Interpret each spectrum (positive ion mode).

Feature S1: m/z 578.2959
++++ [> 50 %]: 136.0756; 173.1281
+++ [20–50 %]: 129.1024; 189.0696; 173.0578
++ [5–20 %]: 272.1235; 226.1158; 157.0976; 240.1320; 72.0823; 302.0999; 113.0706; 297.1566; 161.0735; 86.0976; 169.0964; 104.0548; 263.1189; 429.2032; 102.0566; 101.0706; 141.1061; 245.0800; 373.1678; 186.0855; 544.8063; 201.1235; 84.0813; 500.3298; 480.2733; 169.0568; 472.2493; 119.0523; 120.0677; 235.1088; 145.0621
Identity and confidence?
Small ions: 157.0976 C7H13N2O2+, 129.1024 C6H13N2O+, 113.0706 C5H9N2O+, 101.0706 C4H9N2O+, 84.0813 C5H10N+. RT = 205 s

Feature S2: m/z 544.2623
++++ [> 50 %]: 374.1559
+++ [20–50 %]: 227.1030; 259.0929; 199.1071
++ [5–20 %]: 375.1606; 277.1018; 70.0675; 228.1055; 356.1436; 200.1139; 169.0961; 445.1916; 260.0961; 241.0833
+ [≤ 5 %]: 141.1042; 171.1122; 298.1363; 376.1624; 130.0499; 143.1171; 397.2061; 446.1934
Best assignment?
Tentatively CC(NC(=O)C(N)C(C)C)C(=O)N1CCCC1C(=O)NC(CCC(=O)O)C(=O)NC(CCC(=O)O)C(=O)O or a related isomer (C23H37N5O10, [M+H]+). Class: Polypeptides. RT = 38 s.
Ranked candidates for C23H37N5O10 [M+H]+: 0.62 CC(NC(=O)C(N)C(C)C)C(=O)N1CCCC1C(=O)NC(CCC(=O)O)C(=O)NC(CCC(=O)O)C(=O)O | 0.04 CC(N)C(=O)NC(C(=O)N1CCCC1C(=O)NC(CCC(=O)O)C(=O)NC(CCC(=O)O)C(=O)O)C(C)C (in silico) | 0.34 something else
Peaks: 199.1071: C7H13N5O2+• | 200.1139: C7H14N5O2+ | 227.1030: C10H15N2O4+ | 241.0833: C10H13N2O5+ | 259.0929: C10H15N2O6+ | 298.1363: C8H20N5O7+ | 374.1559: C15H24N3O8+

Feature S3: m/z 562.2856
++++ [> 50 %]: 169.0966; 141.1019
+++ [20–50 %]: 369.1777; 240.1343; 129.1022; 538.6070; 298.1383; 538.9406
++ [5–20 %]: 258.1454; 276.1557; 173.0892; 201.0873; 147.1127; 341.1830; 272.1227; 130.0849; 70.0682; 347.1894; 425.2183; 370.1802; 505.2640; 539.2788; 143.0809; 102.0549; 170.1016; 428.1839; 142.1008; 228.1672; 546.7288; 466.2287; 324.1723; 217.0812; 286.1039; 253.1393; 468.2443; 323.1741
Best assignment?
Small ions: 147.1127 C6H15N2O2+, 102.0549 C4H8NO2+. RT = 182 s

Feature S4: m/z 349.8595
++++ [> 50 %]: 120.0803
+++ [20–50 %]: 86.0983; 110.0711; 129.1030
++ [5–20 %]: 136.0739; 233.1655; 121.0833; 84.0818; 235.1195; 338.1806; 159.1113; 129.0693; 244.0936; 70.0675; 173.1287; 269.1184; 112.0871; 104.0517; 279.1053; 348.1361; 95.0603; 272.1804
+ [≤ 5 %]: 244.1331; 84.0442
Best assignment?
Small ions: 129.1030 C6H13N2O+, 120.0803 C8H10N+, 112.0871 C5H10N3+, 110.0711 C5H8N3+, 95.0603 C5H7N2+. Commonly read as 120.0803 (phenylalanine immonium), 110.0711 (histidine immonium), though other structures fit. RT = 189 s

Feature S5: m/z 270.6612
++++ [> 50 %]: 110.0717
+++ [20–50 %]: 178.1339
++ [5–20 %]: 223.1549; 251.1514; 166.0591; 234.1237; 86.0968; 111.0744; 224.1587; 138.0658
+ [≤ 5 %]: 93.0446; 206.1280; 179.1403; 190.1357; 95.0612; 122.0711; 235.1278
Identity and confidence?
No confident match or formula. RT = 156 s

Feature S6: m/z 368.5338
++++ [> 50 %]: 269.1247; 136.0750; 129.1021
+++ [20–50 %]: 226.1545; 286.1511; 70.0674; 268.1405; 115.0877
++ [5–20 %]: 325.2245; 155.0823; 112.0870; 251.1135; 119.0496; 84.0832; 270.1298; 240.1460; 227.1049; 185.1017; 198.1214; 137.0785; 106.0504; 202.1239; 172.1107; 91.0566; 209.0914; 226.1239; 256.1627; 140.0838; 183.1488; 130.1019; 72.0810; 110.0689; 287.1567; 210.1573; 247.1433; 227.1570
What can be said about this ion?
Small ions: 155.0823 C7H11N2O2+, 112.0870 C5H10N3+, 106.0504 C3H8NO3+, 72.0810 C4H10N+. RT = 176 s

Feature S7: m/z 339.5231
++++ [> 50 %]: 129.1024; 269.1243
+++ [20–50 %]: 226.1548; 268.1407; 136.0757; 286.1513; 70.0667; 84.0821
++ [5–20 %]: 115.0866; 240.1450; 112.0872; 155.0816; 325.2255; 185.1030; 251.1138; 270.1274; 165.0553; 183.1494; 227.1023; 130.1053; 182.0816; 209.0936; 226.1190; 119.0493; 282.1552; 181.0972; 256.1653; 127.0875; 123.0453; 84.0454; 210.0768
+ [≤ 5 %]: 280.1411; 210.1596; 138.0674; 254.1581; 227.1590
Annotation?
Small ions: 129.1024 C6H13N2O+, 127.0875 C6H11N2O+, 115.0866 C5H11N2O+, 112.0872 C5H10N3+. RT = 181 s

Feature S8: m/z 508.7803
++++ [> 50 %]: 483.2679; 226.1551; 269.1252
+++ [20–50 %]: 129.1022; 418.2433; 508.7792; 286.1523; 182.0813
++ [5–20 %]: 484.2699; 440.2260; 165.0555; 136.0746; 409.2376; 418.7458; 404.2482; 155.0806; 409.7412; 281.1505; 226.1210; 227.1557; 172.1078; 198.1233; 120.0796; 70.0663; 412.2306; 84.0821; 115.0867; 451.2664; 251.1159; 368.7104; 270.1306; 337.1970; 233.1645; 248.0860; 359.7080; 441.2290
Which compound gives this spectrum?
Small ions: 172.1078 C7H14N3O2+, 115.0867 C5H11N2O+. RT = 183 s

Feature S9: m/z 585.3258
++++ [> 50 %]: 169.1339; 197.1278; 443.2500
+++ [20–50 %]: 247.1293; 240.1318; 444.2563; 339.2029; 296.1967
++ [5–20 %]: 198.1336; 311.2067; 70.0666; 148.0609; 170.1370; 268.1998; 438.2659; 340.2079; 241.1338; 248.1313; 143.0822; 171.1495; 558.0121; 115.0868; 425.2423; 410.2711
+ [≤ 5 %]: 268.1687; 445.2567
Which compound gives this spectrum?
C26H45N6O9+; most likely C26H44N6O9 as [M+H]+. No structure assigned. Class: Polypeptides. This scan alone may not settle the call. RT = 166 s.
Ranked candidates for C26H44N6O9 [M+H]+: 0.11 CCC(C)C(NC(=O)C(N)C(C)C)C(=O)N1CCCC1C(=O)NC(CCC(N)=O)C(=O)NC(CCC(=O)O)C(=O)O (in silico) | 0.89 something else
Peaks: 115.0868: C5H11N2O+ | 143.0822: C6H11N2O2+ | 148.0609: C5H10NO4+ | 169.1339: C9H17N2O+ | 171.1495: C9H19N2O+ | 197.1278: C8H15N5O+• | 247.1293: C10H19N2O5+ | 296.1967: C15H26N3O3+ | 311.2067: C14H31O7+ | 443.2500: C20H35N4O7+

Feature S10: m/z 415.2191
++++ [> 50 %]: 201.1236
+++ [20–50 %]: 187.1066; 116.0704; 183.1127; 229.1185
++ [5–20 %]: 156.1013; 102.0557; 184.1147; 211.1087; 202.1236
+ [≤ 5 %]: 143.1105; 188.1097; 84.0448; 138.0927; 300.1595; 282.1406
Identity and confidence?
Tentative composition C18H31N4O7+. RT = 57 s.
Peaks: 102.0557: C4H8NO2+ | 116.0704: C5H10NO2+ | 156.1013: C8H14NO2+ | 183.1127: C9H15N2O2+ | 201.1236: C9H17N2O3+ | 202.1236: C13H16NO+ | 211.1087: C10H15N2O3+ | 229.1185: C10H17N2O4+

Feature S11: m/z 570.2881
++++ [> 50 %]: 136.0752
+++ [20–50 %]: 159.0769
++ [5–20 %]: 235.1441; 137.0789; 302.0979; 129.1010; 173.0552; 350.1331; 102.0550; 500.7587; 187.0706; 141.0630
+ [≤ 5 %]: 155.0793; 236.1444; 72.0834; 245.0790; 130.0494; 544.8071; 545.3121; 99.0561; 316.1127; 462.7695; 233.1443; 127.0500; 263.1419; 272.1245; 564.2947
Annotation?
Small ions: 159.0769 C6H11N2O3+, 102.0550 C4H8NO2+. RT = 201 s

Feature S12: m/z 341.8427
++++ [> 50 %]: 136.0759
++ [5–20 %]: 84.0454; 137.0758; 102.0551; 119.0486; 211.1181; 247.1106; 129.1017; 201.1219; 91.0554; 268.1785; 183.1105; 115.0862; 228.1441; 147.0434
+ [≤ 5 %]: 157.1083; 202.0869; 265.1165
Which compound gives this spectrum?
Small ions: 136.0759 C8H10NO+, 115.0862 C5H11N2O+, 102.0551 C4H8NO2+. Commonly read as 136.0759 (tyrosine immonium), though other structures fit. RT = 54 s

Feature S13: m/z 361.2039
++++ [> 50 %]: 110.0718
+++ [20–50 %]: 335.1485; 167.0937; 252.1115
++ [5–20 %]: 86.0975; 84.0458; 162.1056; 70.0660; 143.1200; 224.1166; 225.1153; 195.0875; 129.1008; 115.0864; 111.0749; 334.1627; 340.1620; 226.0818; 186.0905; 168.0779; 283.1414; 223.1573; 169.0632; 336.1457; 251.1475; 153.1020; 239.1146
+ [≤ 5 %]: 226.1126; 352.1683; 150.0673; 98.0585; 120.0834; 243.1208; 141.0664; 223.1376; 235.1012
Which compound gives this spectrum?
Small ions: 115.0864 C5H11N2O+, 70.0660 C4H8N+. Commonly read as 70.0660 (proline immonium), though other structures fit. RT = 194 s

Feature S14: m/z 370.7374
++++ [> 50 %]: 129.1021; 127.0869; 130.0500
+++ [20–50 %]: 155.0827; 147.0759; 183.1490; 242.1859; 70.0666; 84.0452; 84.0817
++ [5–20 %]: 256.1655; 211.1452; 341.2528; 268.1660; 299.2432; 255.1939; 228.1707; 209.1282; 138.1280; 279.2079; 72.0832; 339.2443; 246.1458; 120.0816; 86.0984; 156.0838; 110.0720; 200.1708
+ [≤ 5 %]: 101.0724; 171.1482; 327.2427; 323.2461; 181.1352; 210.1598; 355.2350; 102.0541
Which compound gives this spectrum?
Small ions: 138.1280 C9H16N+, 130.0500 C5H8NO3+, 127.0869 C6H11N2O+, 120.0816 C8H10N+, 84.0452 C4H6NO+. Commonly read as 84.0452 (glutamate or glutamine fragment), though other structures fit. RT = 196 s

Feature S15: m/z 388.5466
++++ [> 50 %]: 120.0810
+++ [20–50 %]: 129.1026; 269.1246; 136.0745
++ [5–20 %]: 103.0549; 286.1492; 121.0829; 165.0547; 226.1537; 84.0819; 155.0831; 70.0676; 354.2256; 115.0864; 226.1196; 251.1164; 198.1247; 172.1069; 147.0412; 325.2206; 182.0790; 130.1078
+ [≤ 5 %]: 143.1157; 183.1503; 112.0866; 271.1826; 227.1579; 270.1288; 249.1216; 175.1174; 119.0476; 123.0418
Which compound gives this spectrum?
Small ions: 129.1026 C6H13N2O+, 120.0810 C8H10N+, 115.0864 C5H11N2O+, 103.0549 C8H7+. Commonly read as 120.0810 (phenylalanine immonium), though other structures fit. RT = 202 s

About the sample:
Source given for the study: food metagenome
Instrument: maXis
Study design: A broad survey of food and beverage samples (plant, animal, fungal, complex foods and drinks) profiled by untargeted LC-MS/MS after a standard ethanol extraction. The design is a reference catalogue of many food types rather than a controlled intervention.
This injection: setting: solid material, frozen; method: C18 reverse phase UHPLC, ESI positive, Bruker maXis impact HD; material: Shrimp_cooked_NS_as_to_cooking_method; extract: ethanol-water (19:1)
Dataset: GFOP - Food - Beverage - Data set 1
MassIVE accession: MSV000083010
